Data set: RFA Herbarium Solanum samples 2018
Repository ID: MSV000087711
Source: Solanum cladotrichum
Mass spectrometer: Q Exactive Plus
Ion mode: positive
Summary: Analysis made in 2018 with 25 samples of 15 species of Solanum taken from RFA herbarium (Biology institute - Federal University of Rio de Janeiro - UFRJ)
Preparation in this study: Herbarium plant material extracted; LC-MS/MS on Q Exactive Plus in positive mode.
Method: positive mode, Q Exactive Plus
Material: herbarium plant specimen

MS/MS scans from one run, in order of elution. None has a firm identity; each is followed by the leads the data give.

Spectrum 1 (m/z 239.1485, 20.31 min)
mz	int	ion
87.044	2
89.060	100	C4H9O2+ (*CCOCCO)
107.070	3
130.086	4
133.086	49	C6H13O3+ (*CCOCCOCCO)
151.096	4	C6H15O4+ (*OCCOCCOCCO)
177.112	6	C8H17O4+ (*CCOCCOCCOCCO)
195.122	2
239.148	14	precursor
Which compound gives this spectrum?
[M+H]+ of C10H22O6, probably pentaethylene glycol, OCCOCCOCCOCCOCCO. Estimated probability 0.90.
Possible structures for C10H22O6 [M+H]+ (probability): 0.90 pentaethylene glycol, OCCOCCOCCOCCOCCO; 0.10 other

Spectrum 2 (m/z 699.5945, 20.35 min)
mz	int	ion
57.070	40	C4H9+
69.070	8	C5H9+
71.086	37	C5H11+
73.029	15	C3H5O2+
77.006	8	C2H5OS+
83.086	11	C6H11+
85.101	28	C6H13+
89.006	6	C3H5OS+
95.086	3
97.101	20	C7H13+
99.117	4	C7H15+
105.001	100	C3H5O2S+
107.016	7	C3H7O2S+
109.101	4
111.117	13	C8H15+
123.011	8	C3H7O3S+
125.132	7	C9H17+
146.027	3
357.282	12	C21H41O2S+
375.294	6
429.303	21	C24H45O4S+
699.597	50	precursor
Which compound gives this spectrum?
C42H83O5S+; most likely C42H82O5S as [M+H]+. No structure assigned. Estimated probability 0.70.
Possible structures for C42H82O5S [M+H]+ (probability): 0.26 octadecyl 3-(3-octadecoxy-3-oxopropyl)sulfinylpropanoate, CCCCCCCCCCCCCCCCCCOC(=O)CCS(=O)CCC(=O)OCCCCCCCCCCCCCCCCCC; 0.74 other

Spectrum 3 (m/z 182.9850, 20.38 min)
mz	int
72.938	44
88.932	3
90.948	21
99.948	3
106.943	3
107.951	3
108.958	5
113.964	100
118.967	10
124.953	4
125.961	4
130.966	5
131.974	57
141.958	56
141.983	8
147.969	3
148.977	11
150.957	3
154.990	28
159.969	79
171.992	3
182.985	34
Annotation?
Reads as inorganic or metal-containing ion. Estimated probability 0.80.

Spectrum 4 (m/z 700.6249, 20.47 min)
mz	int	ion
55.018	33	C3H3O+
57.070	10	C4H9+
71.086	8	C5H11+
73.029	8	C3H5O2+
81.070	4
83.086	3
85.102	6	C6H13+
89.006	24	C3H5OS+
93.070	3
95.086	3
97.101	4	C7H13+
105.001	19	C3H5O2S+
107.085	3
109.101	3
111.117	3
115.021	24	C5H7OS+
121.101	3
143.016	100	C6H7O2S+
161.026	8	C6H9O3S+
413.307	50
431.316	3
683.600	20	C42H83O4S+ loss of NH3
Which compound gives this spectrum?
Best ion formula, uncertain: C42H86NO4S+. Estimated probability 0.58.
Possible structures for C42H82O4S [M+NH4]+ (probability): 0.30 octadecyl 3-(3-octadecoxy-3-oxopropyl)sulfanylpropanoate, CCCCCCCCCCCCCCCCCCOC(=O)CCSCCC(=O)OCCCCCCCCCCCCCCCCCC; 0.06 CC(C)CCCCCCCCCCCCCCCOC(=O)CCSCCC(=O)OCCCCCCCCCCCCCCCC(C)C; 0.64 other

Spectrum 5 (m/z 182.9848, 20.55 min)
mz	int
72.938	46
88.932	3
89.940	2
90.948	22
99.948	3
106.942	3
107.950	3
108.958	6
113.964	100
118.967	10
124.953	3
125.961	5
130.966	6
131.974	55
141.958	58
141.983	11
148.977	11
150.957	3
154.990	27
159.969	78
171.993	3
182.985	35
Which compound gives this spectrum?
Reads as inorganic or metal-containing ion. Estimated probability 0.80.

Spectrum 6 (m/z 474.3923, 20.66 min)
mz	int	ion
51.970	16
71.962	19
79.006	17	C4HNO+•
109.102	19	C8H13+
116.864	21
136.102	18
177.164	24	C13H21+
181.122	28	C11H17O2+
203.179	24	C15H23+
217.195	44	C16H25+
439.354	79
446.241	36
457.366	100	C30H49O3+ loss of NH3
Best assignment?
Best ion formula, uncertain: C30H52NO3+. Estimated probability 0.70.

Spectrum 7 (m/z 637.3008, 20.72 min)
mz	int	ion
137.104	2
148.021	2
226.145	2
298.118	2
397.926	2
559.270	62	C35H35N4O3+ loss of C2H6O3
587.262	10
605.277	3	C36H37N4O5+ loss of CH4O
619.289	27	C37H39N4O5+ loss of H2O
637.300	100	precursor
Annotation?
C37H41N4O6+; most likely C37H40N4O6 as [M+H]+. No structure assigned. Likely class: Tetrapyrroles and derivatives. Estimated probability 0.71.

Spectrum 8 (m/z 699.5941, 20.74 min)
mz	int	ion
55.055	3
57.070	39	C4H9+
69.070	6	C5H9+
71.086	37	C5H11+
73.029	16	C3H5O2+
77.006	6	C2H5OS+
81.070	4	C6H9+
83.086	11	C6H11+
85.101	28	C6H13+
89.006	4	C3H5OS+
95.086	4	C7H11+
97.101	19	C7H13+
99.117	5	C7H15+
105.001	100	C3H5O2S+
107.016	6	C3H7O2S+
111.117	10	C8H15+
123.011	9	C3H7O3S+
125.132	8	C9H17+
357.282	10	C21H41O2S+
375.291	9	C21H43O3S+
429.302	22	C24H45O4S+
699.596	58	precursor
Which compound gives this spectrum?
C42H83O5S+; most likely C42H82O5S as [M+H]+. No structure assigned. Estimated probability 0.70.
Possible structures for C42H82O5S [M+H]+ (probability): 0.26 octadecyl 3-(3-octadecoxy-3-oxopropyl)sulfinylpropanoate, CCCCCCCCCCCCCCCCCCOC(=O)CCS(=O)CCC(=O)OCCCCCCCCCCCCCCCCCC; 0.74 other

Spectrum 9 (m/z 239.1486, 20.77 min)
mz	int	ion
87.044	1
89.060	100	C4H9O2+ (*CCOCCO)
107.070	4
130.086	4
133.086	54	C6H13O3+ (*CCOCCOCCO)
151.096	5	C6H15O4+ (*OCCOCCOCCO)
177.112	6	C8H17O4+ (*CCOCCOCCOCCO)
195.122	3
239.148	13	precursor
Which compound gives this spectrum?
[M+H]+ of C10H22O6, probably pentaethylene glycol, OCCOCCOCCOCCOCCO. Likely class: Organooxygen compounds. Estimated probability 0.90.
Possible structures for C10H22O6 [M+H]+ (probability): 0.90 pentaethylene glycol, OCCOCCOCCOCCOCCO; 0.10 other

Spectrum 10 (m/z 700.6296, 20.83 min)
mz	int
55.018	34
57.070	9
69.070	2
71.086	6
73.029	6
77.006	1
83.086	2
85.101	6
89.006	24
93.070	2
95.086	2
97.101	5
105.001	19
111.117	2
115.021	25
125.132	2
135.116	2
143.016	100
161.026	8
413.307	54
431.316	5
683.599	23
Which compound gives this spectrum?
Small ions: 85.101 C6H13+, 73.029 C3H5O2+, 71.086 C5H11+.

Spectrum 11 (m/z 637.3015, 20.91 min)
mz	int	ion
81.070	3
95.086	3
97.002	2
107.086	2
109.101	3
121.101	2
123.116	1
187.148	1
459.215	3
473.234	4
485.236	1
499.208	2
503.243	2
531.242	2
549.283	3
559.269	88	C35H35N4O3+ loss of C2H6O3
577.279	2
578.290	3
587.263	17	C36H35N4O4+ loss of CH6O2
605.279	2
619.290	46	C37H39N4O5+ loss of H2O
637.300	100	precursor
What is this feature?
C37H41N4O6+; most likely C37H40N4O6 as [M+H]+. No structure assigned. Likely class: Tetrapyrroles and derivatives. Estimated probability 0.71.

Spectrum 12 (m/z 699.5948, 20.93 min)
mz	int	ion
57.070	36	C4H9+
69.070	7	C5H9+
71.086	40	C5H11+
73.029	16	C3H5O2+
77.006	5	C2H5OS+
81.070	4
83.086	13	C6H11+
85.101	31	C6H13+
89.006	4	C3H5OS+
95.086	4
97.101	16	C7H13+
99.117	4	C7H15+
105.001	100	C3H5O2S+
107.016	8	C3H7O2S+
111.117	12	C8H15+
123.011	10	C3H7O3S+
125.133	6	C9H17+
139.148	4
357.280	14
375.293	9	C21H43O3S+
429.302	26	C24H45O4S+
699.595	62	precursor
Which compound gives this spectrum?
C42H83O5S+; most likely C42H82O5S as [M+H]+. No structure assigned. Likely class: Carboxylic acids and derivatives. Estimated probability 0.86.
Possible structures for C42H82O5S [M+H]+ (probability): 0.30 octadecyl 3-(3-octadecoxy-3-oxopropyl)sulfinylpropanoate, CCCCCCCCCCCCCCCCCCOC(=O)CCS(=O)CCC(=O)OCCCCCCCCCCCCCCCCCC; 0.03 CC(C)CCCCCCCCCCCCCCCOC(=O)CC[S+]([O-])CCC(=O)OCCCCCCCCCCCCCCCC(C)C (in silico); 0.67 other

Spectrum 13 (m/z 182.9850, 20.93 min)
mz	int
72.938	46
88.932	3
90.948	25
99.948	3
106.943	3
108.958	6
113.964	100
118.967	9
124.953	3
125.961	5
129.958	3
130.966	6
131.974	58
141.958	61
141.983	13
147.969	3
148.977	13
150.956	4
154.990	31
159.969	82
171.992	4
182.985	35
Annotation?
Reads as inorganic or metal-containing ion. Estimated probability 0.80.

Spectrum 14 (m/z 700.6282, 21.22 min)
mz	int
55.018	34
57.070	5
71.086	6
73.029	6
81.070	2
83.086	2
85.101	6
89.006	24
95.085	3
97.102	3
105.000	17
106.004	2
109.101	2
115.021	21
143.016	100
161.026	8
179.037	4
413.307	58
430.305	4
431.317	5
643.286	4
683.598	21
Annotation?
Small ions: 85.101 C6H13+, 73.029 C3H5O2+.

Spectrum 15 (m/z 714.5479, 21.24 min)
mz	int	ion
56.050	3
68.009	8
81.070	2
94.065	2
95.086	4
107.086	2
109.101	3
121.101	3
147.116	2
233.226	4	C17H29+
245.225	4	C18H29+
248.260	2
250.251	10
262.252	100	C18H32N+
272.185	2
272.258	6	C16H34NO2+
280.263	11	C18H34NO+
435.665	2
516.476	26	C34H62NO2+ loss of C6H14O7
518.490	7
534.487	49	C34H64NO3+ loss of C6H12O6
696.537	46
What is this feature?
C40H76NO9+; most likely C40H75NO9 as [M+H]+. No structure assigned. Likely class: Sphingolipids. Estimated probability 0.95.

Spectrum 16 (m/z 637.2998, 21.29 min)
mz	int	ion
81.070	1	C6H9+
96.995	1
109.101	1	C8H13+
135.117	1	C10H15+
197.078	1
392.831	1
463.210	1	C28H31O6+ loss of C9H10N4
477.228	2	C30H29N4O2+ loss of C7H12O4
503.243	1
549.283	1
559.269	12	C35H35N4O3+ loss of C2H6O3
559.349	1
561.288	2
564.272	3
577.280	6	C35H37N4O4+ loss of C2H4O2
578.287	12	C35H38N4O4+•
587.265	2	C36H35N4O4+ loss of CH6O2
593.311	2	C36H41N4O4+ loss of CO2
605.274	1	C36H37N4O5+ loss of CH4O
609.277	1
619.290	8	C37H39N4O5+ loss of H2O
637.300	100	precursor
What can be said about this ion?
C37H41N4O6+; most likely C37H40N4O6 as [M+H]+. No structure assigned. Likely class: Tetrapyrroles and derivatives. Estimated probability 0.83.

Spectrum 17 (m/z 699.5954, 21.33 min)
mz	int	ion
57.070	35	C4H9+
61.011	3
68.019	4
69.070	7	C5H9+
71.086	36	C5H11+
73.029	13	C3H5O2+
77.006	4
83.086	10	C6H11+
85.101	28	C6H13+
89.006	6	C3H5OS+
95.086	3
97.101	20	C7H13+
99.117	3
105.001	100	C3H5O2S+
107.016	6	C3H7O2S+
111.117	13	C8H15+
123.011	10	C3H7O3S+
125.132	6	C9H17+
357.281	10	C21H41O2S+
375.291	6
429.302	20	C24H45O4S+
699.595	49	precursor
What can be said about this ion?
C42H83O5S+; most likely C42H82O5S as [M+H]+. No structure assigned. Estimated probability 0.70.
Possible structures for C42H82O5S [M+H]+ (probability): 0.26 octadecyl 3-(3-octadecoxy-3-oxopropyl)sulfinylpropanoate, CCCCCCCCCCCCCCCCCCOC(=O)CCS(=O)CCC(=O)OCCCCCCCCCCCCCCCCCC; 0.74 other

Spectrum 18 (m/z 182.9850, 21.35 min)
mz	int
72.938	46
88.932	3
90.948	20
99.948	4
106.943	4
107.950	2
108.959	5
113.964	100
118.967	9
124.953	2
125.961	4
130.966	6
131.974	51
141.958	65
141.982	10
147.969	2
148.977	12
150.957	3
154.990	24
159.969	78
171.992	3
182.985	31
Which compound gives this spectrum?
Reads as inorganic or metal-containing ion. Estimated probability 0.80.

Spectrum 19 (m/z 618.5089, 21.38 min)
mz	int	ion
67.055	11	C5H7+
81.070	27	C6H9+
95.086	36	C7H11+
107.086	10	C8H11+
109.101	18	C8H13+
121.101	12	C9H13+
123.117	18	C9H15+
135.117	8	C10H15+
137.132	10	C10H17+
149.132	8	C11H17+
151.147	5	C11H19+
159.117	5	C12H15+
161.132	8	C12H17+
163.148	6	C12H19+
173.132	7	C13H17+
175.148	5	C13H19+
177.163	7	C13H21+
243.210	10	C18H27+
261.221	18	C18H29O+
283.262	6	C18H35O2+
305.247	7	C20H33O2+
307.262	100	C20H35O2+
Best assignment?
Best ion formula, uncertain: C38H68NO5+. Estimated probability 0.55.

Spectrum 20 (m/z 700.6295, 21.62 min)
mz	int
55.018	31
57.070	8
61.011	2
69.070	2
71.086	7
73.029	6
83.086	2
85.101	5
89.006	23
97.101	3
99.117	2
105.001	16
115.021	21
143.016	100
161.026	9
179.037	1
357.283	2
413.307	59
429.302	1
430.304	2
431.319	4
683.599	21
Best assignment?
Small ions: 85.101 C6H13+, 73.029 C3H5O2+.

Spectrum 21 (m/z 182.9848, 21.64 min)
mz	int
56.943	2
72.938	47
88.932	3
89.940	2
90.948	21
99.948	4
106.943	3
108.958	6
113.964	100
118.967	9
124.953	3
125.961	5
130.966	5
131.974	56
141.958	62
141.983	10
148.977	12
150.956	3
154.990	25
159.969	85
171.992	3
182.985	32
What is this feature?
Reads as inorganic or metal-containing ion. Estimated probability 0.80.

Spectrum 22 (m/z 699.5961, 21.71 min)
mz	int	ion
57.070	36	C4H9+
69.070	8	C5H9+
71.086	38	C5H11+
73.029	16	C3H5O2+
77.006	7	C2H5OS+
81.070	4
83.086	12	C6H11+
85.101	27	C6H13+
89.006	5	C3H5OS+
95.085	3
97.101	14	C7H13+
99.117	5	C7H15+
105.001	100	C3H5O2S+
107.016	8	C3H7O2S+
109.101	2
111.117	11	C8H15+
123.011	11	C3H7O3S+
125.132	7	C9H17+
357.283	9
375.290	5
429.301	22
699.597	42	precursor
Best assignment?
C42H83O5S+; most likely C42H82O5S as [M+H]+. No structure assigned. Likely class: Carboxylic acids and derivatives. Estimated probability 0.87.
Possible structures for C42H82O5S [M+H]+ (probability): 0.30 octadecyl 3-(3-octadecoxy-3-oxopropyl)sulfinylpropanoate, CCCCCCCCCCCCCCCCCCOC(=O)CCS(=O)CCC(=O)OCCCCCCCCCCCCCCCCCC; 0.03 CC(C)CCCCCCCCCCCCCCCOC(=O)CC[S+]([O-])CCC(=O)OCCCCCCCCCCCCCCCC(C)C (in silico); 0.67 other
